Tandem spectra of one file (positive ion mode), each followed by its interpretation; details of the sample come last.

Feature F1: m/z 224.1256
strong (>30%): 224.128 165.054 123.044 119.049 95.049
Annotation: [M]+ of C12H18NO3; best candidate, uncertain: tyrosine betaine, C[N+](C)(C)C(Cc1ccc(O)cc1)C(=O)O. A better scan would help confirm this. Retention 460 s. Collision energy 20.
Possible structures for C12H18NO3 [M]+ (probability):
- tyrosine betaine, C[N+](C)(C)C(Cc1ccc(O)cc1)C(=O)O (65%)
- none of these (35%)
Peaks:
- 95.049 C6H7O+
- 119.049 C8H7O+
- 123.044 C7H7O2+
- 165.054 C9H9O3+
- 224.128 C12H18NO3+ (precursor)

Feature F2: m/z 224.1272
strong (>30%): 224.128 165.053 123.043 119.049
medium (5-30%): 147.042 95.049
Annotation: [M]+ of C12H18NO3, probably tyrosine betaine, C[N+](C)(C)C(Cc1ccc(O)cc1)C(=O)O. Retention 462 s. Collision energy 20.
Possible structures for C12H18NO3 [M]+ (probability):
- tyrosine betaine, C[N+](C)(C)C(Cc1ccc(O)cc1)C(=O)O (71%)
- none of these (29%)
Peaks:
- 95.049 C6H7O+
- 119.049 C8H7O+
- 123.043 C7H7O2+
- 165.053 C9H9O3+
- 224.128 C12H18NO3+ (precursor)

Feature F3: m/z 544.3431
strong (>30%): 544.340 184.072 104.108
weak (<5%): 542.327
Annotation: Tentatively the lipid LPC 20:4 (C28H50NO7P, [M+H]+). A better scan would help confirm this. Retention 460 s. Collision energy 20.
Peaks:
- 104.108 C5H14NO+
- 184.072 C5H15NO4P+
- 544.340 C28H51NO7P+ (precursor)

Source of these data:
Species: Homo sapiens
MS platform: Bruker Impact II QqTOF
Material: serum
Method: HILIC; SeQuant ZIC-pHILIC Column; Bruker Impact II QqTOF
Clinical group: compensated NAFLD-related cirrhosis
Sample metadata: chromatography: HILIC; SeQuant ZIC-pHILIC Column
Study: Cirrhosis-related metabolomics study
